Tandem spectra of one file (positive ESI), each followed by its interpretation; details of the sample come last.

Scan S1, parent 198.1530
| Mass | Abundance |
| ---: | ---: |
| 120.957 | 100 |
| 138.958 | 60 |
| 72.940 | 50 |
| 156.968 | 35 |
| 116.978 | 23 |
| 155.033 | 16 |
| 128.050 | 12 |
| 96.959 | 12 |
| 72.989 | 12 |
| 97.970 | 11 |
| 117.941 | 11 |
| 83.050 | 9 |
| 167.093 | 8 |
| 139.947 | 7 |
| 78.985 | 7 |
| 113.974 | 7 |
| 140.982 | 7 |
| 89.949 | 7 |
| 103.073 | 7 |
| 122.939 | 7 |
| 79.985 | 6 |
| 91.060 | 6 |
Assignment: No annotation. RT = 2.0 min

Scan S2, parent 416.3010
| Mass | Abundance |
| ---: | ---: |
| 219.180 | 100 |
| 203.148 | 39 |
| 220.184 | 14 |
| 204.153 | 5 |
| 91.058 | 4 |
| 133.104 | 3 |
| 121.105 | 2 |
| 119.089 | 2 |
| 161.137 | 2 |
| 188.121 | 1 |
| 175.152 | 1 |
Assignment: Ranked ion formulas (unconfirmed): C26H42NOS+ 0.19. RT = 2.2 min

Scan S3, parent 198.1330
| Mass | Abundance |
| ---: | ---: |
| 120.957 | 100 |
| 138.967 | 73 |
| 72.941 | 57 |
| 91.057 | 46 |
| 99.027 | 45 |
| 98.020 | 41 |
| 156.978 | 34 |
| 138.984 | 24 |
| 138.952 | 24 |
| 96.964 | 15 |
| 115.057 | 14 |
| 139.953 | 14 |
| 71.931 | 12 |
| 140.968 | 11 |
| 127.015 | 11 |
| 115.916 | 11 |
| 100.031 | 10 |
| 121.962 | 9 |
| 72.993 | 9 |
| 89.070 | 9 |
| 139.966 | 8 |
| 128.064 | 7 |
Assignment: Tentative composition C11H20NS+. A better scan would help confirm this. Some main peaks are unassigned, so the spectrum may be mixed. RT = 2.2 min

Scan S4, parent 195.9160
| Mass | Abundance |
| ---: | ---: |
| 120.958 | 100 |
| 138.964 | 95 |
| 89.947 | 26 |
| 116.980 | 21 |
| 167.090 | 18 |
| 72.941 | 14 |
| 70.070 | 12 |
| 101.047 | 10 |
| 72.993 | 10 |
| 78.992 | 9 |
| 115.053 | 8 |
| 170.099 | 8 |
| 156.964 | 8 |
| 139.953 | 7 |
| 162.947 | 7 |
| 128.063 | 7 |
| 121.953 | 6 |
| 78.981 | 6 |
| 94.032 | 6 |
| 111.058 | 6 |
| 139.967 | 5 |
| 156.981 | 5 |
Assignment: Likely inorganic or metal-containing ion. A better scan would help confirm this. RT = 2.4 min

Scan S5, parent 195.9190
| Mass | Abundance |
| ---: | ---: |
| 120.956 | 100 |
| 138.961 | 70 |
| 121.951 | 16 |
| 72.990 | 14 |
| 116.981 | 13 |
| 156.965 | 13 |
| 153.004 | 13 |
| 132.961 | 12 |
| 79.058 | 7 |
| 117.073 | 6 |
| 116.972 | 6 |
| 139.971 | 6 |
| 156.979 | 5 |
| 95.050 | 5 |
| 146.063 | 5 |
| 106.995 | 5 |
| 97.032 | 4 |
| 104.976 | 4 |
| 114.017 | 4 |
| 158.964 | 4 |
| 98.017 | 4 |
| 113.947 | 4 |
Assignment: Likely inorganic or metal-containing ion. A better scan would help confirm this. RT = 2.5 min

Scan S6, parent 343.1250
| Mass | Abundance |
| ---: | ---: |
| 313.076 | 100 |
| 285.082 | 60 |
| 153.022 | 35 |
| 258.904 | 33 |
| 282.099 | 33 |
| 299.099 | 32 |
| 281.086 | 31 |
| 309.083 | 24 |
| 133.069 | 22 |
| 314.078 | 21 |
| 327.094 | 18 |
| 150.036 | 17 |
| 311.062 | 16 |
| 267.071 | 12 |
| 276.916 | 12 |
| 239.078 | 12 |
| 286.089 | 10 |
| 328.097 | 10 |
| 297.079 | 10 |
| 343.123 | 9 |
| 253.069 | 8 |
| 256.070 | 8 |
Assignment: Likely metal adduct ion. RT = 2.6 min

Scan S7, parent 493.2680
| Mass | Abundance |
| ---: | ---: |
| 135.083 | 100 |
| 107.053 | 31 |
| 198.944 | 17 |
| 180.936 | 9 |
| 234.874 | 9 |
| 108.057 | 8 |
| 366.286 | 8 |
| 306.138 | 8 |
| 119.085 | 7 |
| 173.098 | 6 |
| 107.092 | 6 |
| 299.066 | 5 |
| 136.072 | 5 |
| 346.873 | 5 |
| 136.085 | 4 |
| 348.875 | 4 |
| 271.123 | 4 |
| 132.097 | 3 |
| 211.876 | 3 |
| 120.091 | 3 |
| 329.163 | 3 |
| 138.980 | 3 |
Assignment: Tentative composition C28H37N4O2S+. A better scan would help confirm this. RT = 3.0 min.
Peak formulas, by exact mass: m/z 107.053 C4H11OS+ | m/z 173.098 C12H13O+

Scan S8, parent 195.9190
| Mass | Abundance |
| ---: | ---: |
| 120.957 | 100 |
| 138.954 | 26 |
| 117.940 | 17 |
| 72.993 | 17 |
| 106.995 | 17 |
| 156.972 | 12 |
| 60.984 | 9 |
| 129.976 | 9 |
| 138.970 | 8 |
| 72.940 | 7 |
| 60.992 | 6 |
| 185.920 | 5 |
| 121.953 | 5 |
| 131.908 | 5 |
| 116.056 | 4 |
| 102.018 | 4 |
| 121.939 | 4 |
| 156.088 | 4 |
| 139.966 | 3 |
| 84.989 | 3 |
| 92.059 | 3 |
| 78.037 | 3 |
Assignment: Likely inorganic or metal-containing ion. A better scan would help confirm this. RT = 3.1 min

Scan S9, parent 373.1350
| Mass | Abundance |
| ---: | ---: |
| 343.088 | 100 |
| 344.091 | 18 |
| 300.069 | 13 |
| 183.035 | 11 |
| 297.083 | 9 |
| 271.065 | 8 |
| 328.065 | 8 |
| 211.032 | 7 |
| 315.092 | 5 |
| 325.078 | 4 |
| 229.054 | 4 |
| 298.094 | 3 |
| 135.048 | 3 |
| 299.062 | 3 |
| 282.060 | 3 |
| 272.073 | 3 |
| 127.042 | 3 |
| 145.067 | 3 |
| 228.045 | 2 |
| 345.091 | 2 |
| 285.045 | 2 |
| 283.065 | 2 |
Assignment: Ranked ion formulas (unconfirmed): C17H23ClFN2O4+ 0.73. If right, neutral C17H22ClFN2O4, [M+H]+. If C17H23ClFN2O4+: fragments: 343.088 C15H17ClFN2O4+, 325.078 C15H15ClFN2O3+, 315.092 C14H17ClFN2O3+, 297.083 C14H15ClFN2O2+, 271.065 C15H12ClN2O+, 211.032 C14H8Cl+, 183.035 C5H9ClFN2O2+. RT = 3.1 min

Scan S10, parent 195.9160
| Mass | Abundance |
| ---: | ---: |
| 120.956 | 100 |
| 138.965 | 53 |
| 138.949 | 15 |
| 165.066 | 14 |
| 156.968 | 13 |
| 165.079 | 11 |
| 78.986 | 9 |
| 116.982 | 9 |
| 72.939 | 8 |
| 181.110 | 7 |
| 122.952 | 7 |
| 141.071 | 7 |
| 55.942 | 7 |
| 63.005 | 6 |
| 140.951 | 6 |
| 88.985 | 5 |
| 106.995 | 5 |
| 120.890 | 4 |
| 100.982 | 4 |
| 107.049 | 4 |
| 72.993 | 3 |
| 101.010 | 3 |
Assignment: Likely inorganic or metal-containing ion. RT = 3.5 min

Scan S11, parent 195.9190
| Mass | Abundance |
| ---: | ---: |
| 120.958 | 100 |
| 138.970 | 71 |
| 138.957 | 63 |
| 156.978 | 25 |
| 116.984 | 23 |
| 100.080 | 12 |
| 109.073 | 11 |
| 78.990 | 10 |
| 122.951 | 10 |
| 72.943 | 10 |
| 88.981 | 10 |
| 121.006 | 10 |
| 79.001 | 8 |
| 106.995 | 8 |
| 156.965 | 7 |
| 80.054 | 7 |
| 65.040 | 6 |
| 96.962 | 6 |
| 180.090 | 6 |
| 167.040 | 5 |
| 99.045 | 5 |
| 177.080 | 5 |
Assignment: Likely inorganic or metal-containing ion. A better scan would help confirm this. RT = 3.7 min

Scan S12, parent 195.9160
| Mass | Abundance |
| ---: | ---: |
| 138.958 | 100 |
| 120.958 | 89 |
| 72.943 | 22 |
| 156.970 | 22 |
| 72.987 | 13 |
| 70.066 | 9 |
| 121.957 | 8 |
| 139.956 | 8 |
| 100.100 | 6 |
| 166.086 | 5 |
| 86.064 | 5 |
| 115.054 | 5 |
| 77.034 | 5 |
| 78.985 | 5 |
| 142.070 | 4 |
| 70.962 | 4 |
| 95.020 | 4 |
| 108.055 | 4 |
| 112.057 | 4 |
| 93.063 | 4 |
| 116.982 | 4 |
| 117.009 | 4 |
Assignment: Likely inorganic or metal-containing ion. A better scan would help confirm this. RT = 3.8 min

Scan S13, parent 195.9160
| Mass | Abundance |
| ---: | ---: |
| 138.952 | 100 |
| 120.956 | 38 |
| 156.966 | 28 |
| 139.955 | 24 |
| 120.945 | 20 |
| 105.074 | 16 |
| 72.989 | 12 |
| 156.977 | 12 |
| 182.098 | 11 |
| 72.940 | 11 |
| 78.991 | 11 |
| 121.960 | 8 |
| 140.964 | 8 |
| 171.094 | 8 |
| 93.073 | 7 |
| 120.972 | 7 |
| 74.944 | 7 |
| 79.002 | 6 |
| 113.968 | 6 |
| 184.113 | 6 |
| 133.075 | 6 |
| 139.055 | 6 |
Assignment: Likely inorganic or metal-containing ion. A better scan would help confirm this. RT = 4.2 min

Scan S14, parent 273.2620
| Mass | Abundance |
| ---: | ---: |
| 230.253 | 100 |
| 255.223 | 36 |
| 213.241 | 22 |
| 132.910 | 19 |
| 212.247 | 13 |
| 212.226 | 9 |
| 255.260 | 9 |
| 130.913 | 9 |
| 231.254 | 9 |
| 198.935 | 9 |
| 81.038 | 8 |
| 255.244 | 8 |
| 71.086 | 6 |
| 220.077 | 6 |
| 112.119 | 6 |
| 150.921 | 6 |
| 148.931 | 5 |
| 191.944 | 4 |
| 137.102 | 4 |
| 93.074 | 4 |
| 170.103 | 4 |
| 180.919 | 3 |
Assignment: Precursor loses C2H4O2 to 213.241. By mass alone: 71.086 C5H11+. RT = 4.4 min

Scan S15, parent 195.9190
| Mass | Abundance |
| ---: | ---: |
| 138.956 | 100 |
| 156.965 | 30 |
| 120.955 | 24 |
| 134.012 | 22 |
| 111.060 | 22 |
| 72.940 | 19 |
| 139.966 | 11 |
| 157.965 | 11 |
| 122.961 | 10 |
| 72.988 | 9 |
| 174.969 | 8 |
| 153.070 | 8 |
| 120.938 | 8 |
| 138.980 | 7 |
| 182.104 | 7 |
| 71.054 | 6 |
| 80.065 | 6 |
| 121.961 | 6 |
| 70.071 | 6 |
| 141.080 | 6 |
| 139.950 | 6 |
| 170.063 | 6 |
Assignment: Likely inorganic or metal-containing ion. A better scan would help confirm this. RT = 4.6 min

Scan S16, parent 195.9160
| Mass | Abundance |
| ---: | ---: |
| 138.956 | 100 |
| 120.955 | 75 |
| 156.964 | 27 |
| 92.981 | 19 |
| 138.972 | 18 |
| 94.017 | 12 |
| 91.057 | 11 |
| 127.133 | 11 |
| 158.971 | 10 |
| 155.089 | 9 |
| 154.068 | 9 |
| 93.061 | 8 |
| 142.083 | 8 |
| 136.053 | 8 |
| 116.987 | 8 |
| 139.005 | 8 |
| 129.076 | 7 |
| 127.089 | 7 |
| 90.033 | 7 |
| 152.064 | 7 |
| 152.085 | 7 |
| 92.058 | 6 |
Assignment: Likely inorganic or metal-containing ion. A better scan would help confirm this. RT = 4.6 min

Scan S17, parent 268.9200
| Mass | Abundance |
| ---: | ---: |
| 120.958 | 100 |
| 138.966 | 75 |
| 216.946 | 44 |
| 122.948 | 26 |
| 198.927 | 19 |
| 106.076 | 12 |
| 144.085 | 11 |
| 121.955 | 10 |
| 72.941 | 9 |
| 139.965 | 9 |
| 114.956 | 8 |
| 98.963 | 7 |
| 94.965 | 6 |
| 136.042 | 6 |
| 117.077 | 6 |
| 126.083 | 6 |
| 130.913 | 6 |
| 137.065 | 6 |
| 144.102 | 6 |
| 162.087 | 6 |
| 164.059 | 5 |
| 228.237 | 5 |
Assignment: Likely inorganic or metal-containing ion. RT = 4.7 min

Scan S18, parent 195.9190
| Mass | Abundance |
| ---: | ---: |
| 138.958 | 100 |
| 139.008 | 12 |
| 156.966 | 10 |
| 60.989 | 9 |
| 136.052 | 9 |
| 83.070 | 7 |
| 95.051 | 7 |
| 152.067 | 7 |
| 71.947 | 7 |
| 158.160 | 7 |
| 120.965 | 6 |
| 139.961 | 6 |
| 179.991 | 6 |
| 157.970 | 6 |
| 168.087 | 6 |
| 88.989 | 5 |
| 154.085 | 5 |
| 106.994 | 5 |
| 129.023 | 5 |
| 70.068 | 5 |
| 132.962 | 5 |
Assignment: Likely inorganic or metal-containing ion. A better scan would help confirm this. RT = 5.1 min

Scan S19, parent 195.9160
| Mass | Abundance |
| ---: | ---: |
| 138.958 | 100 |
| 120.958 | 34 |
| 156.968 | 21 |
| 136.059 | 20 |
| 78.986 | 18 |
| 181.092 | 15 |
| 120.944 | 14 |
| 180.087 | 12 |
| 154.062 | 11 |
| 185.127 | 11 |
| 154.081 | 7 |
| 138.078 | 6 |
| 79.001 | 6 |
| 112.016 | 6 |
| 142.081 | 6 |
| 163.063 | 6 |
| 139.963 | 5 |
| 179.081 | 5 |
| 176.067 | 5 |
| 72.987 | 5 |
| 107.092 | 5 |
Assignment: Likely inorganic or metal-containing ion. A better scan would help confirm this. RT = 5.2 min

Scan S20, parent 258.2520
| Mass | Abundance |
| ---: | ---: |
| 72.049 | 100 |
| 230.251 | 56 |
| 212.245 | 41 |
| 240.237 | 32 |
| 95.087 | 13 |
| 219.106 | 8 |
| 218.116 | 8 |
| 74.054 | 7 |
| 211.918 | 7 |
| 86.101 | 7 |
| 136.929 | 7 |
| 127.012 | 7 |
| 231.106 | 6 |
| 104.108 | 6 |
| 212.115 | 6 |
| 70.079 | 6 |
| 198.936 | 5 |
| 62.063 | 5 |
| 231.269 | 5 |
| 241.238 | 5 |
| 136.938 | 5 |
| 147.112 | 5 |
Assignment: Precursor loses CH2O2 to 212.245. RT = 5.2 min

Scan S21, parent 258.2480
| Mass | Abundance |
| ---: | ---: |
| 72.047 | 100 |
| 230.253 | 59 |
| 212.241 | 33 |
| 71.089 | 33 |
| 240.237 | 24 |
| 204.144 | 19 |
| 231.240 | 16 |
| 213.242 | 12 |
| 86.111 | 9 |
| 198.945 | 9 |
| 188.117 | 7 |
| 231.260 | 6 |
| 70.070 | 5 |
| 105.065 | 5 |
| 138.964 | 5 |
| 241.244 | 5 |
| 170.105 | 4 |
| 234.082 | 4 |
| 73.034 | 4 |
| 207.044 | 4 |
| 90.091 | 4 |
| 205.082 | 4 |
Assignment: Precursor loses H2O to 240.237, CO to 230.253. RT = 5.4 min

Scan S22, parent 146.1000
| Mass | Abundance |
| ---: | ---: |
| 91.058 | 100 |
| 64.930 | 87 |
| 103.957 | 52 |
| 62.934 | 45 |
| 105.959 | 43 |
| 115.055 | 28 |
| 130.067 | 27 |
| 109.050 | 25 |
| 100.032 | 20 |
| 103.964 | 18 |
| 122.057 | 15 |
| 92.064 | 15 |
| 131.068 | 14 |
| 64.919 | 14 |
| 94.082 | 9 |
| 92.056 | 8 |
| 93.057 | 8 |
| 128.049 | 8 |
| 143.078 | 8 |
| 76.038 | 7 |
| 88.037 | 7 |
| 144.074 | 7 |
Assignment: Not annotated. RT = 5.7 min

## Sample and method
Source: Rhizoctonia solani
Instrument: Xevo G2 Q-Tof
Study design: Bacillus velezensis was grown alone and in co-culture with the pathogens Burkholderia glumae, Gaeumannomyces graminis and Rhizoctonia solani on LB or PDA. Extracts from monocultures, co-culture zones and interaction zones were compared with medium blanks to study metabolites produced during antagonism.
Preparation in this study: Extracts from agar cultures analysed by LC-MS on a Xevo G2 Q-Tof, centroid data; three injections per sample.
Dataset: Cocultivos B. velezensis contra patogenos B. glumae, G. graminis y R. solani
Tags: coculture
